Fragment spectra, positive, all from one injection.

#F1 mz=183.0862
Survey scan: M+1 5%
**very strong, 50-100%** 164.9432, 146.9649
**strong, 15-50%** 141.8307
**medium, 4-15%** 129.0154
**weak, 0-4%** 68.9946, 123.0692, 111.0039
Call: Ion formula probably C6H15O6+. This scan alone may not settle the call. Some main peaks are unassigned, so the spectrum may be mixed. Eluted at 59.7 min. Energy setting: 35.

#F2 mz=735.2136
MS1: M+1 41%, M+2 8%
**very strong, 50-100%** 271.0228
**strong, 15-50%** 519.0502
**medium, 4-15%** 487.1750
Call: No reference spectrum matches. Tentative formulas, best first: C45H36O8P+ (score 0.32, explains 85%). Eluted at 59.7 min. Energy setting: 35.

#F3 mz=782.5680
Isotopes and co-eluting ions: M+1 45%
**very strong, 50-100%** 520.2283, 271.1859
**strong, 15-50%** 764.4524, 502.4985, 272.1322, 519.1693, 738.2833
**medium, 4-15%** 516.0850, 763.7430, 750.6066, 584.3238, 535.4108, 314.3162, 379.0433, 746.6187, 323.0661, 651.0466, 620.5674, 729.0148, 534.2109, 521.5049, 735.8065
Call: Ion formula probably C44H81NO8P+. Some main peaks are unassigned, so the spectrum may be mixed. Eluted at 59.7 min. Energy setting: 35.

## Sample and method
Listed for the study as a whole: Petroselinum crispum, blank sample
Acquired on: LTQ-FT (Thermo Fisher Scientific)
This injection: organism: Petroselinum crispum; tissue: shoot; cultivar: Paramount; treatment: greenhouse grown, 34S labeled
Title: LC-MS analysis of parsley
